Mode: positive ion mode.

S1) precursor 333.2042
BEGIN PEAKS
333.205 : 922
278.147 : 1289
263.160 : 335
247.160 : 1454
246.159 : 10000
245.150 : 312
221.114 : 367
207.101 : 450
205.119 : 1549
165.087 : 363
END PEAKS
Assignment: Ion formula probably C18H30NaO4+. A better scan would help confirm this. Observed at 4.9 min.

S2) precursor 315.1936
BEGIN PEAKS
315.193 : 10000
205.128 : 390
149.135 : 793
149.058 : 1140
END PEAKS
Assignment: Ion formula probably C18H28NaO3+. A better scan would help confirm this. Observed at 5.0 min.

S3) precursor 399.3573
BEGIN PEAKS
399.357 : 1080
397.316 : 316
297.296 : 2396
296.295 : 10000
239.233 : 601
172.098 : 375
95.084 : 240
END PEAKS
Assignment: [M+H]+ of C23H46N2O3; a weak lead is pendecamaine, CCCCCCCCCCCCCCCC(=O)NCCC[N+](C)(C)CC(=O)[O-] or something close to it. Likely class: Carboxylic acids and derivatives. Observed at 5.0 min.
Candidates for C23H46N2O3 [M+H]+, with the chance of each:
  pendecamaine, CCCCCCCCCCCCCCCC(=O)NCCC[N+](C)(C)CC(=O)[O-]: 69%
  not listed: 31%

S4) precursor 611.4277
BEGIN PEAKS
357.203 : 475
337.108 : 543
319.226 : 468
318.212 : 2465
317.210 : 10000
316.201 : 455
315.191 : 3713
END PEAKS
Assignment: Ion formula probably C36H60NaO6+. Observed at 5.6 min.

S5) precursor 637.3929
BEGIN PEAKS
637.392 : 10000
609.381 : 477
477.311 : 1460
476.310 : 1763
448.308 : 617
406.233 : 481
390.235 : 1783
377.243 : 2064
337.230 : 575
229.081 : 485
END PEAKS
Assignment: Ion formula probably C33H58NaO10+. A better scan would help confirm this. Observed at 6.4 min.

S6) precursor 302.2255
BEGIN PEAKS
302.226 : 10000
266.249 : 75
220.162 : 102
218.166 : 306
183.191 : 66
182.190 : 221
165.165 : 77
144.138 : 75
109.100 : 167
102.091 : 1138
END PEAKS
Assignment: Fragments with one fitting formula: 165.165 C12H21+, 109.100 C8H13+. Formula candidates: C16H33NO2P+ 0.31. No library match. Observed at 6.8 min.

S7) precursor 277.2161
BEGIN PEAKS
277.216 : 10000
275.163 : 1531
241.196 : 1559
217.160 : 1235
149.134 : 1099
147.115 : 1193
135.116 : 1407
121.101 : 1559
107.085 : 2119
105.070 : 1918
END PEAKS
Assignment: Composition C18H29O2+; not identified further. Observed at 6.9 min.

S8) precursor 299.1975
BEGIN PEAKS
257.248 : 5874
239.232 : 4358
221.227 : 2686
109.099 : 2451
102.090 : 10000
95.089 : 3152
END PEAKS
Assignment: Composition C18H28NaO2+; not identified further. Another ion of the same compound would help confirm this. Some main peaks are unassigned, so the spectrum may be mixed. Observed at 6.9 min.

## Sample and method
Organism: Cyanobacteria
Instrument: maXis
Study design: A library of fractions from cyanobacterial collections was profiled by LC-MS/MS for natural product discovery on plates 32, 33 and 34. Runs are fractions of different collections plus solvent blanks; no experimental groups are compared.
Study: Cyanobacteria Plate 32 33 34
Repository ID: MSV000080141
